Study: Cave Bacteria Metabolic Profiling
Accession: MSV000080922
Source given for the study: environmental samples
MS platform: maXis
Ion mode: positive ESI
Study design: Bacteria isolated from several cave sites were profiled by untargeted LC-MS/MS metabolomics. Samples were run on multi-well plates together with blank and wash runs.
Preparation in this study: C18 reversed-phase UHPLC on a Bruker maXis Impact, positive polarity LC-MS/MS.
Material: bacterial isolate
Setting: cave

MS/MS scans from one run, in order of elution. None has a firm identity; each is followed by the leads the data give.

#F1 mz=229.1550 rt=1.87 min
84.0799 (12, C5H10N+), 86.0960 (13, C5H12N+), 113.0361 (15, C4H5N2O2+), 113.1074 (24, C6H13N2+), 114.0942 (12), 116.0721 (100, C5H10NO2+), 125.0719 (16, C6H9N2O+), 140.0027 (12), 141.1021 (31, C7H13N2O+ (loss of C4H8O2)), 182.9345 (14)
Call: C11H21N2O3+; most likely C11H20N2O3 as [M+H]+. No structure assigned. A better scan would help confirm this.

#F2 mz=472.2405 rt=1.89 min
102.0545 (19, C4H8NO2+), 180.1139 (34, C9H14N3O+), 181.0979 (72, C9H13N2O2+), 183.1126 (56, C9H15N2O2+), 199.1095 (21, C9H15N2O3+), 208.1082 (100, C10H14N3O2+), 209.0934 (42, C10H13N2O3+), 229.1180 (43, C10H17N2O4+), 355.1599 (32, C15H23N4O6+), 454.2302 (57, C20H32N5O7+ (loss of H2O))
Call: Best ion formula, uncertain: C20H34N5O8+.
Candidates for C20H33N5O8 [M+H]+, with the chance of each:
CC(C)C(NC(=O)C(CCC(=O)O)NC(=O)C1CCCN1C(=O)C(N)CCC(N)=O)C(=O)O (in silico), p=13%
CC(C)C(NC(=O)C(CCC(=O)O)NC(=O)C(CCC(N)=O)NC(=O)C1CCCN1)C(=O)O (in silico), p=3%
something else, p=84%

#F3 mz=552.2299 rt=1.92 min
136.0764 (60, C8H10NO+), 137.0789 (6), 159.0767 (8, C6H11N2O3+), 187.0688 (6), 203.1031 (100, C8H15N2O4+), 204.1071 (14), 205.1042 (5), 261.1238 (4, C14H17N2O3+), 305.1133 (4, C15H17N2O5+), 366.1652 (5)
Call: Tentatively CC(NC(=O)C(N)CC(=O)O)C(=O)NC(Cc1ccc(O)cc1)C(=O)N1CCCC1C(=O)NC(CO)C(=O)O or a related isomer (C24H33N5O10, [M+H]+). Class: Polypeptides.
Candidates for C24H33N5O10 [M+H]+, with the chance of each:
CC(NC(=O)C(N)CC(=O)O)C(=O)NC(Cc1ccc(O)cc1)C(=O)N1CCCC1C(=O)NC(CO)C(=O)O, p=53%
something else, p=47%

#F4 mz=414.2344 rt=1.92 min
130.0508 (15, C5H8NO3+), 143.1161 (19), 147.0765 (49, C5H11N2O3+), 155.0817 (19, C7H11N2O2+), 183.1493 (17, C10H19N2O+), 197.1287 (9, C10H17N2O2+), 227.1029 (11, C10H15N2O4+), 244.1284 (100, C10H18N3O4+), 284.1240 (9, C12H18N3O5+), 302.1353 (9, C12H20N3O6+)
Call: C18H32N5O6+; most likely C18H31N5O6 as [M+H]+. No structure assigned. Class: Polypeptides. A better scan would help confirm this.
Candidates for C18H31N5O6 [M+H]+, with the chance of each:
CC(C)CC(NC(=O)C(C)N)C(=O)NC(CC(N)=O)C(=O)N1CCCC1C(=O)O (in silico), p=7%
CCC(C)C(NC(=O)C(C)N)C(=O)NC(CC(N)=O)C(=O)N1CCCC1C(=O)O (in silico), p=4%
something else, p=89%

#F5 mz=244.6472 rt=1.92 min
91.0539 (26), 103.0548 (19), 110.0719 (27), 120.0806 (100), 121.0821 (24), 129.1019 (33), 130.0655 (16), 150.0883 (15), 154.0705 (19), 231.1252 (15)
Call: No annotation.

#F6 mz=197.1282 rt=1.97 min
84.0809 (26, C5H10N+), 95.9795 (20), 103.0561 (96, C8H7+ (loss of C2H10N2O2)), 120.0801 (100, C8H10N+ (loss of C2H7NO2)), 121.0823 (22), 124.1137 (39, C8H14N+ (loss of C2H3NO2)), 154.0726 (31), 168.0903 (20), 169.1351 (24, C9H17N2O+ (loss of CO)), 197.1277 (55, C10H17N2O2+ (precursor))
Call: Best ion formula, uncertain: C10H17N2O2+. A better scan would help confirm this.

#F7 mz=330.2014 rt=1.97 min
84.0469 (36), 86.0973 (29, C5H12N+), 106.0486 (22, C3H8NO3+), 110.0688 (20), 153.1029 (20, C8H13N2O+), 171.1149 (20), 197.1285 (35, C10H17N2O2+), 199.1114 (23, C14H15O+), 211.1041 (19), 229.1543 (100, C11H21N2O3+)
Call: C15H28N3O5+; most likely C15H27N3O5 as [M+H]+. No structure assigned. A better scan would help confirm this.
Candidates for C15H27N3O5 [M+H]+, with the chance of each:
Ile-Pro-Thr, CCC(C)C(N)C(=O)N1CCCC1C(=O)NC(C(=O)O)C(C)O, p=30%
Leu-Pro-Thr, CC(C)CC(N)C(=O)N1CCCC1C(=O)NC(C(=O)O)C(C)O, p=14%
something else, p=56%

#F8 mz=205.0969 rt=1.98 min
92.0589 (19), 103.0531 (43, C8H7+), 115.0539 (20, C9H7+ (loss of C2H6N2O2)), 117.0548 (19), 118.0653 (33, C8H8N+ (loss of C3H5NO2)), 120.0803 (100, C8H10N+ (loss of C3H3NO2)), 130.0655 (35, C9H8N+ (loss of C2H5NO2)), 132.0806 (25, C9H10N+ (loss of C2H3NO2)), 144.0797 (25, C10H10N+ (loss of CH3NO2)), 146.0617 (26, C9H8NO+ (loss of C2H5NO))
Call: C11H13N2O2+; most likely C11H12N2O2 as [M+H]+. No structure assigned. A better scan would help confirm this.
Candidates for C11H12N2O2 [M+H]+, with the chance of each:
Tryptophan, NC(Cc1c[nH]c2ccccc12)C(=O)O, p=41%
O=C1CNC(=O)C(Cc2ccccc2)N1, p=5%
3-[(1S)-1-amino-2-phenylethyl]-2H-1,2-oxazol-5-one, NC(Cc1ccccc1)c1cc(=O)o[nH]1, p=4%
something else, p=50%

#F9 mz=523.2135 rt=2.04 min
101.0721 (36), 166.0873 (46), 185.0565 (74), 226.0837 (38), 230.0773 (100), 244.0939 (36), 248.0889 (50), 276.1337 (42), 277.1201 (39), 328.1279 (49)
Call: Ranked ion formulas (unconfirmed): C21H35N2O13+, score 0.14. Fragments with one fitting formula: 101.0721 C4H9N2O+.

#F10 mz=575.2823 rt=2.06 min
195.1172 (27, C15H15+), 199.1063 (29), 217.1342 (93, C13H17N2O+), 226.1179 (36, C10H16N3O3+), 227.1075 (35), 245.1285 (43, C14H17N2O2+), 331.1627 (50), 332.1663 (27, C22H22NO2+), 428.2125 (100), 575.2793 (42, C27H39N6O8+ (precursor))
Call: [M+H]+ of C27H38N6O8; probably NC(=O)CCC(NC(=O)C1CCCN1C(=O)C1CCCN1C(=O)C(N)Cc1ccccc1)C(=O)NC(CO)C(=O)O or a near isomer. Class: Polypeptides.
Candidates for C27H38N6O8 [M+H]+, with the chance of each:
NC(=O)CCC(NC(=O)C1CCCN1C(=O)C1CCCN1C(=O)C(N)Cc1ccccc1)C(=O)NC(CO)C(=O)O, p=72%
something else, p=28%

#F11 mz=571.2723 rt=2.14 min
120.0837 (22), 187.1088 (100, C8H15N2O3+), 216.0968 (19, C8H14N3O4+), 217.1331 (28, C13H17N2O+), 242.0735 (24), 258.1063 (37), 268.0918 (32), 286.1011 (53), 368.1695 (32), 428.2108 (32)
Call: C24H39N6O10+; most likely C24H38N6O10 as [M+H]+. No structure assigned. A better scan would help confirm this.

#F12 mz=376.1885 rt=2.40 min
125.0700 (40, C6H9N2O+), 153.1017 (67, C8H13N2O+), 155.0823 (52, C7H11N2O2+), 181.0954 (40, C9H13N2O2+), 183.0769 (30, C8H11N2O3+), 229.1552 (94, C11H21N2O3+), 239.1394 (27, C12H19N2O3+), 267.1306 (35), 271.0728 (32), 312.1920 (100)
Call: Best ion formula, uncertain: C19H26N3O5+. A better scan would help confirm this.

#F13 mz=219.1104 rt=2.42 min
104.0590 (7), 128.0479 (9, C9H6N+ (loss of C3H9NO2)), 130.0683 (12), 140.9084 (8), 142.0679 (8), 143.0728 (26), 144.0817 (100, C10H10N+ (loss of C2H5NO2)), 145.0825 (11), 146.0603 (13, C9H8NO+ (loss of C3H7NO)), 155.0587 (11, C10H7N2+ (loss of C2H8O2))
Call: Best ion formula, uncertain: C12H15N2O2+. A better scan would help confirm this.

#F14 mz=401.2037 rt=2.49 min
84.0820 (18, C5H10N+), 110.0703 (26, C5H8N3+), 116.0719 (45, C5H10NO2+), 159.0766 (100, C6H11N2O3+), 187.0702 (49, C7H11N2O4+), 188.0719 (16), 209.0038 (19), 215.1339 (20), 231.1006 (18, C14H15O3+), 333.0514 (35)
Call: C17H29N4O7+; most likely C17H28N4O7 as [M+H]+. No structure assigned. A better scan would help confirm this.

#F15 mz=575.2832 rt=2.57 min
120.0811 (31, C8H10N+), 216.0992 (15, C8H14N3O4+), 217.0813 (15), 217.1339 (71, C13H17N2O+), 226.1180 (30, C10H16N3O3+), 245.1286 (59, C14H17N2O2+), 331.1610 (55), 428.2147 (100), 429.2177 (16), 575.2833 (35, C27H39N6O8+ (precursor))
Call: [M+H]+ of C27H38N6O8; probably NC(=O)CCC(NC(=O)C1CCCN1C(=O)C1CCCN1C(=O)C(N)Cc1ccccc1)C(=O)NC(CO)C(=O)O or a near isomer. Class: Polypeptides.
Candidates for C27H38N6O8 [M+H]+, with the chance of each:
NC(=O)CCC(NC(=O)C1CCCN1C(=O)C1CCCN1C(=O)C(N)Cc1ccccc1)C(=O)NC(CO)C(=O)O, p=76%
something else, p=24%

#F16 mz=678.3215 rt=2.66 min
147.0769 (14, C5H11N2O3+), 235.0833 (37), 244.1299 (100), 304.1046 (59), 322.1150 (72), 389.1928 (17), 407.2039 (33), 417.1879 (46), 435.1991 (57), 678.3210 (53, C29H44N9O10+ (precursor))
Call: Best ion formula, uncertain: C29H44N9O10+.

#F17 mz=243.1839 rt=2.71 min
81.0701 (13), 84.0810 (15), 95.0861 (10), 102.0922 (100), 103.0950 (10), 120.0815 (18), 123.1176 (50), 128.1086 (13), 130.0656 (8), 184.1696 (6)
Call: Fragments with one fitting formula: 128.1086 C7H14NO+, 123.1176 C9H15+, 84.0810 C5H10N+.

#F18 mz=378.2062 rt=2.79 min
110.0728 (5), 116.0718 (9, C5H10NO2+), 129.1029 (7, C6H13N2O+), 136.0770 (14, C8H10NO+), 169.1355 (8, C9H17N2O+), 182.0833 (6), 197.1296 (5, C10H17N2O2+), 233.1301 (18), 279.1365 (100), 280.1389 (14)
Call: Tentatively Val-Pro-Tyr, CC(C)C(N)C(=O)N1CCCC1C(=O)NC(Cc1ccc(O)cc1)C(=O)O or a related isomer (C19H27N3O5, [M+H]+). Class: Carboxylic acids and derivatives.
Candidates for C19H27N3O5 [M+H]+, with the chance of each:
Val-Pro-Tyr, CC(C)C(N)C(=O)N1CCCC1C(=O)NC(Cc1ccc(O)cc1)C(=O)O, p=52%
something else, p=48%

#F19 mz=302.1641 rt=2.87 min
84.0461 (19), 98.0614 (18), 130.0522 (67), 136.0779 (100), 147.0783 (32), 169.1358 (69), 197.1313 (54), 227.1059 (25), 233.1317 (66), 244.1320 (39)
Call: Fragments with one fitting formula: 84.0461 C4H6NO+.

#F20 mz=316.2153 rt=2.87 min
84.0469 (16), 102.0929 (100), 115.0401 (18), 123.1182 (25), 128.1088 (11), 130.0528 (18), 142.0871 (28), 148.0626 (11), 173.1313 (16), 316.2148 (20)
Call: Ranked ion formulas (unconfirmed): C16H30NO5+, score 0.08. Fragments with one fitting formula: 128.1088 C7H14NO+, 123.1182 C9H15+.

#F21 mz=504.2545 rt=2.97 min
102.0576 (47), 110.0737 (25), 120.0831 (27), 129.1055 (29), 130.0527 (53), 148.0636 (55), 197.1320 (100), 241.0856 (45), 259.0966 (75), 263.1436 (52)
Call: Not annotated.

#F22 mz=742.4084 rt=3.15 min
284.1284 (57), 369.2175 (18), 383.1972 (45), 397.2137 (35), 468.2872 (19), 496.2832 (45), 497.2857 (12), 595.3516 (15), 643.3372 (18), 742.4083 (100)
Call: Tentatively CCC(C)C(NC(=O)C(CCC(=O)O)NC(=O)CNC(=O)C1CCCN1C(=O)C(N)C(C)C)C(=O)NC(C(=O)NC(CCC(=O)O)C(=O)O)C(C)C or a related isomer (C33H55N7O12, [M+H]+).
Candidates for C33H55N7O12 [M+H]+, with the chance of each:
CCC(C)C(NC(=O)C(CCC(=O)O)NC(=O)CNC(=O)C1CCCN1C(=O)C(N)C(C)C)C(=O)NC(C(=O)NC(CCC(=O)O)C(=O)O)C(C)C, p=62%
CC(C)CC(NC(=O)C(CCC(=O)O)NC(=O)CNC(=O)C1CCCN1C(=O)C(N)C(C)C)C(=O)NC(C(=O)NC(CCC(=O)O)C(=O)O)C(C)C (in silico), p=3%
something else, p=35%

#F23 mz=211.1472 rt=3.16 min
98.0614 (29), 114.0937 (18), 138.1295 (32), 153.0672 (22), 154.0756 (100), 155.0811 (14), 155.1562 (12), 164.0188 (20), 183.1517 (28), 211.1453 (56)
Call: Losses from the precursor: CO to 183.1517. Fragments with one fitting formula: 155.1562 C9H19N2+, 138.1295 C9H16N+.

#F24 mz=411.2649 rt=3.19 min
112.1147 (11), 141.1406 (14, C8H17N2+), 153.1046 (100), 154.1066 (10), 169.1354 (48, C9H17N2O+), 181.1003 (24, C14H13+), 197.1312 (36, C15H17+), 215.1418 (64), 216.1434 (10), 298.1797 (38)
Call: Best ion formula, uncertain: C20H35N4O5+.

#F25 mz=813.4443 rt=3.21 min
183.1507 (31, C10H19N2O+), 211.1463 (37), 217.1203 (58), 294.1839 (20), 312.1950 (97), 318.1689 (51), 528.3085 (100), 529.3102 (30), 597.3306 (59), 813.4429 (28, C36H61N8O13+ (precursor))
Call: C36H61N8O13+; most likely C36H60N8O13 as [M+H]+. No structure assigned.

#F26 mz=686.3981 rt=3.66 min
183.1501 (29, C10H19N2O+), 197.1290 (16, C10H17N2O2+), 211.1447 (32, C11H19N2O2+), 217.1330 (15, C13H17N2O+), 229.1548 (38), 245.1284 (20), 427.2549 (31), 573.3172 (16), 669.3726 (16, C33H49N8O7+ (loss of NH3)), 686.3975 (100, C33H52N9O7+ (precursor))
Call: Tentatively CCC(C)C(NC(=O)C1CCCN1C(=O)C(Cc1ccccc1)NC(=O)C1CCCN1C(=O)CNC(=O)C(N)CCCNC(=N)N)C(=O)O or a related isomer (C33H51N9O7, [M+H]+). Class: Polypeptides. A better scan would help confirm this.
Candidates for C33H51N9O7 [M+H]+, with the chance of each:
CCC(C)C(NC(=O)C1CCCN1C(=O)C(Cc1ccccc1)NC(=O)C1CCCN1C(=O)CNC(=O)C(N)CCCNC(=N)N)C(=O)O, p=62%
something else, p=38%

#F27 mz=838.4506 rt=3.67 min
183.1509 (11, C10H19N2O+), 230.1152 (31), 245.1296 (11), 252.1355 (11), 337.2255 (42), 365.2206 (44), 594.3273 (61), 595.3301 (17), 609.3420 (13), 838.4506 (100, C41H60N9O10+ (precursor))
Call: Tentatively CCC(C)C(NC(=O)C1CCCN1C(=O)CNC(=O)C1CCCN1C(=O)C(Cc1ccccc1)NC(=O)C1CCCN1)C(=O)N1CCCC1C(=O)NC(CC(N)=O)C(=O)O or a related isomer (C41H59N9O10, [M+H]+). Class: Peptidomimetics.
Candidates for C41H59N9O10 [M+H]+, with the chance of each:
CCC(C)C(NC(=O)C1CCCN1C(=O)CNC(=O)C1CCCN1C(=O)C(Cc1ccccc1)NC(=O)C1CCCN1)C(=O)N1CCCC1C(=O)NC(CC(N)=O)C(=O)O, p=52%
CC(C)CC(NC(=O)C1CCCN1C(=O)CNC(=O)C1CCCN1C(=O)C(Cc1ccccc1)NC(=O)C1CCCN1)C(=O)N1CCCC1C(=O)NC(CC(N)=O)C(=O)O (in silico), p=5%
something else, p=43%

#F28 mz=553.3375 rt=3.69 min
183.1141 (5, C9H15N2O2+), 183.1500 (4, C10H19N2O+), 195.1152 (5), 200.1406 (20, C9H18N3O2+), 201.1285 (5, C14H17O+), 228.1345 (5, C10H18N3O3+), 229.1564 (86), 230.1586 (13), 326.2094 (100), 327.2118 (20)
Call: Tentatively CCC(C)C(NC(=O)C(N)CC(N)=O)C(=O)N1CCCC1C(=O)N1CCCC1C(=O)NC(CC(C)C)C(=O)O or a related isomer (C26H44N6O7, [M+H]+). Class: Polypeptides. A better scan would help confirm this.
Candidates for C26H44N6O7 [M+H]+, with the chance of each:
CCC(C)C(NC(=O)C(N)CC(N)=O)C(=O)N1CCCC1C(=O)N1CCCC1C(=O)NC(CC(C)C)C(=O)O, p=28%
CCC(C)C(NC(=O)C1CCCN1C(=O)C1CCCN1C(=O)C(NC(=O)C(N)CC(N)=O)C(C)CC)C(=O)O (in silico), p=8%
something else, p=64%

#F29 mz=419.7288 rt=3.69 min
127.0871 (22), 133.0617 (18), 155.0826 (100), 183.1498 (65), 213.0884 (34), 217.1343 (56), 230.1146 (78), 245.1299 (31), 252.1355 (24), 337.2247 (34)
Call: Not annotated.

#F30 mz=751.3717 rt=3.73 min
166.0880 (41, C9H12NO2+), 169.1350 (29, C9H17N2O+), 197.1303 (38), 233.1308 (39), 261.1253 (63), 263.1411 (97), 326.1737 (63), 360.1941 (36), 489.2378 (100), 751.3722 (92, C38H51N6O10+ (precursor))
Call: [M+H]+ of C38H50N6O10; probably CC(C)C(NC(=O)C1CCCN1C(=O)C(N)Cc1ccc(O)cc1)C(=O)NC(CCC(=O)O)C(=O)N1CCCC1C(=O)NC(Cc1ccccc1)C(=O)O or a near isomer.
Candidates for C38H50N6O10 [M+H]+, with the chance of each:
CC(C)C(NC(=O)C1CCCN1C(=O)C(N)Cc1ccc(O)cc1)C(=O)NC(CCC(=O)O)C(=O)N1CCCC1C(=O)NC(Cc1ccccc1)C(=O)O, p=75%
something else, p=25%

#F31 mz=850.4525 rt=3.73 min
201.1406 (43, C13H17N2+), 229.1349 (31), 230.1160 (42), 257.1295 (77), 349.2246 (22), 411.2054 (40), 593.3469 (22), 621.3427 (58), 622.3452 (24), 850.4537 (100, C42H60N9O10+ (precursor))
Call: Best ion formula, uncertain: C42H60N9O10+.

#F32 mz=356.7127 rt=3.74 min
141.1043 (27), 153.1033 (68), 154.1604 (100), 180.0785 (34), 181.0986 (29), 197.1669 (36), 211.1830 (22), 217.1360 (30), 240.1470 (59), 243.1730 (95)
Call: Fragments with one fitting formula: 154.1604 C10H20N+.

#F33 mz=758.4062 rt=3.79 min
199.1071 (15, C9H15N2O3+), 217.1327 (26, C13H17N2O+), 227.1021 (35), 229.1541 (21, C11H21N2O3+), 245.1268 (16), 268.1648 (13), 344.1803 (100), 345.1831 (18), 588.3002 (36), 758.4052 (12, C37H56N7O10+ (precursor))
Call: C37H56N7O10+; most likely C37H55N7O10 as [M+H]+. No structure assigned. Class: Carboxylic acids and derivatives.
Candidates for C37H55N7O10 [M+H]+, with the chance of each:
CC(NC(=O)C(N)C(C)C)C(=O)N1CCCC1C(=O)NC(Cc1ccccc1)C(=O)N1CCCC1C(=O)NC(CCC(=O)O)C(=O)NC(C(=O)O)C(C)C (in silico), p=22%
something else, p=78%

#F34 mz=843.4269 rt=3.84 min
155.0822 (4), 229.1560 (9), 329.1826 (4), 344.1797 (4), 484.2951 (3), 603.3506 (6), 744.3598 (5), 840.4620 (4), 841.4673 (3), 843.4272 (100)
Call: Best ion formula, uncertain: C38H60N8NaO12+. Another ion of the same compound would help confirm this.
